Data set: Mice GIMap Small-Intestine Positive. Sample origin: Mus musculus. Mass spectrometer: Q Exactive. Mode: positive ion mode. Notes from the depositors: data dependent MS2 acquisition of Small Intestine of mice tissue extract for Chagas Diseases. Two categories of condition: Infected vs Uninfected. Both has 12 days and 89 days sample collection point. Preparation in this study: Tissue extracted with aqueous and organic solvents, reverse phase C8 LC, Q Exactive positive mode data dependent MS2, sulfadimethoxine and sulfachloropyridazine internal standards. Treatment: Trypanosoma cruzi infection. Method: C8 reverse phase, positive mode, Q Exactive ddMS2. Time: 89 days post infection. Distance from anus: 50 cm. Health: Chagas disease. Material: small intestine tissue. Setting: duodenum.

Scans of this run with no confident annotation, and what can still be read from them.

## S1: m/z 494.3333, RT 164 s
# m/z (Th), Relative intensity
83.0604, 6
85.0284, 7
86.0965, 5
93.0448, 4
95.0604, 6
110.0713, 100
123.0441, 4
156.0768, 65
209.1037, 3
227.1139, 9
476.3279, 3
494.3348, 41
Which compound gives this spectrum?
[M+H]+ of C25H43N5O5; a weak lead is CCCCCCCCCCCCCC(=O)NCC(=O)NC(C)C(=O)NC(Cc1cnc[nH]1)C(=O)O or something close to it. (p = 0.63).
Chance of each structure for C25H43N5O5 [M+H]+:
- CCCCCCCCCCCCCC(=O)NCC(=O)NC(C)C(=O)NC(Cc1cnc[nH]1)C(=O)O 0.63
- not listed 0.37
Annotated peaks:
- 83.0604 C4H7N2+
- 85.0284 C4H5O2+
- 86.0965 C5H12N+
- 93.0448 C5H5N2+
- 95.0604 C5H7N2+
- 110.0713 C5H8N3+
- 123.0441 C7H7O2+
- 156.0768 C6H10N3O2+
- 227.1139 C9H15N4O3+
- 494.3348 precursor

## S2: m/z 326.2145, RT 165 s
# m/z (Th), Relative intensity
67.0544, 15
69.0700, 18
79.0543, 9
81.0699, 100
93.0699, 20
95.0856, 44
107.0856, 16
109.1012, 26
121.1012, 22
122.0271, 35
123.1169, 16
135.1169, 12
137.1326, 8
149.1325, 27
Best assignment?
[M+H]+ of C18H31NO2S, probably S-farnesylcysteine, CC(C)=CCCC(C)=CCCC(C)=CCSCC(N)C(=O)O. (p = 0.70).
Chance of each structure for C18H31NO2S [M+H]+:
- S-farnesylcysteine, CC(C)=CCCC(C)=CCCC(C)=CCSCC(N)C(=O)O 0.70
- CC(C)=CCCC(C)=CCCC(C)=CCNC(CS)C(=O)O 0.08
- not listed 0.22
Annotated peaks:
- 67.0544 C5H7+
- 69.0700 C5H9+ (*CC=C(C)C)
- 79.0543 C6H7+
- 81.0699 C6H9+
- 93.0699 C7H9+
- 95.0856 C7H11+
- 107.0856 C8H11+
- 109.1012 C8H13+
- 121.1012 C9H13+
- 122.0271 C3H8NO2S+
- 123.1169 C9H15+ (*C=C(C)CCC=C(C)C)
- 135.1169 C10H15+
- 137.1326 C10H17+ (*CC=C(C)CCC=C(C)C)
- 149.1325 C11H17+

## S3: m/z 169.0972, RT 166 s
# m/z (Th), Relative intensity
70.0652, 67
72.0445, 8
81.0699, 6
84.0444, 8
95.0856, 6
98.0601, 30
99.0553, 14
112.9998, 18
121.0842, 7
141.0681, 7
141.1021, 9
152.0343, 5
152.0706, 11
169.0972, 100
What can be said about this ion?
[M+H]+ of C8H12N2O2; best candidate, uncertain: Cyclo(-Ala-Pro), CC1N=C(O)C2CCCN2C1=O. (p = 0.63).
Chance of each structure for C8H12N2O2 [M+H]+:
- Cyclo(-Ala-Pro), CC1N=C(O)C2CCCN2C1=O 0.63
- 3-methyl-6-prop-2-enylpiperazine-2,5-dione, C=CCC1NC(=O)C(C)NC1=O 0.03
- not listed 0.34
Annotated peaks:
- 70.0652 C4H8N+ loss of C4H5NO2
- 72.0445 C3H6NO+ loss of C5H7NO
- 81.0699 C6H9+ loss of C2H4N2O2
- 84.0444 C4H6NO+ loss of C4H7NO
- 95.0856 C7H11+ loss of CH2N2O2
- 98.0601 C5H8NO+ loss of C3H5NO
- 99.0553 C4H7N2O+ loss of C4H6O
- 141.1021 C7H13N2O+ loss of CO
- 152.0706 C8H10NO2+ loss of NH3
- 169.0972 precursor

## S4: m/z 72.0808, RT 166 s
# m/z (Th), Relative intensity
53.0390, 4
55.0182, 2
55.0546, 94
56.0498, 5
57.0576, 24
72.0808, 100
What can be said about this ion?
The ion is C4H10N+. (p = 1.00).
Annotated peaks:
- 55.0546 C4H7+ loss of NH3
- 56.0498 C3H6N+ loss of CH4
- 72.0808 precursor

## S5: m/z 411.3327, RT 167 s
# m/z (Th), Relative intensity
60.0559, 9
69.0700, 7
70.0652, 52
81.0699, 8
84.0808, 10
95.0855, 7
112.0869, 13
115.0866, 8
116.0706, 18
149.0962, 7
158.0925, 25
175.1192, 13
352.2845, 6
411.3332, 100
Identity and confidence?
Tentatively the lipid FA 16:1 amide of arginine (C22H42N4O3, [M+H]+). (p = 0.78).
Annotated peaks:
- 69.0700 C5H9+
- 70.0652 C4H8N+
- 81.0699 C6H9+
- 84.0808 C5H10N+
- 95.0855 C7H11+
- 112.0869 C5H10N3+
- 115.0866 C5H11N2O+
- 116.0706 C5H10NO2+
- 149.0962 C10H13O+
- 158.0925 C6H12N3O2+
- 175.1192 C6H15N4O2+
- 352.2845 C21H38NO3+ loss of CH5N3
- 411.3332 precursor

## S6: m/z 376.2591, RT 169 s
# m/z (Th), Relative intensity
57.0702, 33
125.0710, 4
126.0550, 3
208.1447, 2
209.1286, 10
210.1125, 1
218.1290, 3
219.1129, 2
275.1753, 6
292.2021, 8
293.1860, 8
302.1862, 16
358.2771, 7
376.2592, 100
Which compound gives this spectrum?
[M+H]+ of C21H33N3O3, probably CC(C)(C)C(=O)Nc1cc(NC(=O)C(C)(C)C)cc(NC(=O)C(C)(C)C)c1. (p = 0.74).
Chance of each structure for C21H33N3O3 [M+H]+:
- CC(C)(C)C(=O)Nc1cc(NC(=O)C(C)(C)C)cc(NC(=O)C(C)(C)C)c1 0.74
- not listed 0.26
Annotated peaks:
- 57.0702 C4H9+ (*C(C)(C)C)
- 125.0710 C6H9N2O+
- 126.0550 C6H8NO2+
- 208.1447 C11H18N3O+
- 209.1286 C11H17N2O2+
- 218.1290 C12H16N3O+
- 219.1129 C12H15N2O2+
- 275.1753 C16H23N2O2+ (*c1cc(NC(=O)C(C)(C)C)cc(NC(=O)C(C)(C)C)c1)
- 292.2021 C16H26N3O2+ (*Nc1cc(NC(=O)C(C)(C)C)cc(NC(=O)C(C)(C)C)c1)
- 293.1860 C16H25N2O3+ loss of C5H9N
- 302.1862 C17H24N3O2+ loss of C4H10O
- 376.2592 precursor

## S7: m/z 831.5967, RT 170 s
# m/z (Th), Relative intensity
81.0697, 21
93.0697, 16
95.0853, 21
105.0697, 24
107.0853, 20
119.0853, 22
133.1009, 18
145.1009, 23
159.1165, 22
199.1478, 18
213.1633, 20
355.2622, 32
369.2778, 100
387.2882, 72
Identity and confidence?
By mass alone: 159.1165 C12H15+, 145.1009 C11H13+, 133.1009 C10H13+, 119.0853 C9H11+, 107.0853 C8H11+, 105.0697 C8H9+, 95.0853 C7H11+, 93.0697 C7H9+, 81.0697 C6H9+.

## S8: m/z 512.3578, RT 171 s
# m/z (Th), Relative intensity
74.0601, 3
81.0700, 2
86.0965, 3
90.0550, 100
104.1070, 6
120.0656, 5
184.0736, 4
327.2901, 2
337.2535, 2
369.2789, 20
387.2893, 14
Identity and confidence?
Best ion formula, uncertain: C28H50NO7+. Another ion of the same compound would help confirm this. (p = 0.66).
Annotated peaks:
- 90.0550 C3H8NO2+
- 104.1070 C5H14NO+
- 120.0656 C4H10NO3+
- 369.2789 C25H37O2+
- 387.2893 C25H39O3+

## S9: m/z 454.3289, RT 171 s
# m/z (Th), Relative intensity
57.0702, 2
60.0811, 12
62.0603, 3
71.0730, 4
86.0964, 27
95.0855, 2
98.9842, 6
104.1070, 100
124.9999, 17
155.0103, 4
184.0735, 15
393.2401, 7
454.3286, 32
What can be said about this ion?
Probably LPC O-14:0, C22H48NO6P, as [M+H]+. (p = 0.81).
Annotated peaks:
- 60.0811 C3H10N+
- 86.0964 C5H12N+
- 98.9842 H4O4P+
- 104.1070 C5H14NO+
- 124.9999 C2H6O4P+
- 184.0735 C5H15NO4P+
- 454.3286 precursor

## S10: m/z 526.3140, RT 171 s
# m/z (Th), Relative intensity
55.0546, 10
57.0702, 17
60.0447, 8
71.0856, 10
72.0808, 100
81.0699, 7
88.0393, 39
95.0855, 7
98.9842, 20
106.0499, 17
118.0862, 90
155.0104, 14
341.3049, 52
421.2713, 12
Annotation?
Tentatively the lipid LPS 18:0 (C24H48NO9P, [M+H]+). (p = 0.60).
Annotated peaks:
- 55.0546 C4H7+
- 57.0702 C4H9+
- 60.0447 C2H6NO+
- 71.0856 C5H11+
- 72.0808 C4H10N+
- 81.0699 C6H9+
- 88.0393 C3H6NO2+
- 95.0855 C7H11+
- 98.9842 H4O4P+
- 106.0499 C3H8NO3+
- 118.0862 C5H12NO2+
- 155.0104 C3H8O5P+
- 341.3049 C21H41O3+
- 421.2713 C21H42O6P+

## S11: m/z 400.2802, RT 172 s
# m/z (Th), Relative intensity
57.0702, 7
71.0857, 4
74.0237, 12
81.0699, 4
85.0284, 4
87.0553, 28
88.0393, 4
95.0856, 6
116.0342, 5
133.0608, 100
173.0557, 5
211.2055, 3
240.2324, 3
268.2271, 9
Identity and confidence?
[M+H]+ of C20H37N3O5; a weak lead is CCCCCCCCCCCCCC(=O)NCC(=O)NC(CC(N)=O)C(=O)O or something close to it. (p = 0.69).
Chance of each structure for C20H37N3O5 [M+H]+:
- CCCCCCCCCCCCCC(=O)NCC(=O)NC(CC(N)=O)C(=O)O 0.69
- not listed 0.31
Annotated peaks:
- 57.0702 C4H9+
- 71.0857 C5H11+
- 74.0237 C2H4NO2+
- 87.0553 C3H7N2O+
- 88.0393 C3H6NO2+
- 95.0856 C7H11+
- 116.0342 C4H6NO3+
- 133.0608 C4H9N2O3+
- 173.0557 C6H9N2O4+
- 268.2271 C16H30NO2+

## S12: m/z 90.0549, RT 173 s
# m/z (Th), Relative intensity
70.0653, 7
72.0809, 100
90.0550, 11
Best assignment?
The ion is C3H8NO2+. May be an in-source fragment. Much of the strong signal is not assigned to this ion.

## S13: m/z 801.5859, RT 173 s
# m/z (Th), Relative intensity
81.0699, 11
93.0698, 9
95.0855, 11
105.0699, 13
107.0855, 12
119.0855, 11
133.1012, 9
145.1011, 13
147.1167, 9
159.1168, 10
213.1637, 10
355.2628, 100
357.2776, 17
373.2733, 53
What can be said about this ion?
By mass alone: 159.1168 C12H15+, 147.1167 C11H15+, 145.1011 C11H13+, 133.1012 C10H13+, 119.0855 C9H11+, 107.0855 C8H11+, 105.0699 C8H9+, 95.0855 C7H11+, 93.0698 C7H9+, 81.0699 C6H9+.

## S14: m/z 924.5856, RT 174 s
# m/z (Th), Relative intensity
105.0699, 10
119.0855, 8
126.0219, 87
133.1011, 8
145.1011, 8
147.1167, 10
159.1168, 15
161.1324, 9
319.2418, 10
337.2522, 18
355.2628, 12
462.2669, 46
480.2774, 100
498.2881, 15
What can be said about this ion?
By mass alone: 161.1324 C12H17+, 159.1168 C12H15+, 147.1167 C11H15+, 145.1011 C11H13+, 133.1011 C10H13+, 119.0855 C9H11+, 105.0699 C8H9+.

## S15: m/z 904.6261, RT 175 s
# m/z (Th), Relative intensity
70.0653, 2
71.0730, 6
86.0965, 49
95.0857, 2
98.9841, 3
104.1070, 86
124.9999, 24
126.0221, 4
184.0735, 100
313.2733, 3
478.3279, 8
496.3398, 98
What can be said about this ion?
By mass alone: 104.1070 C5H14NO+, 86.0965 C5H12N+. Often a marker: 104.1070 (choline); isomers are possible.
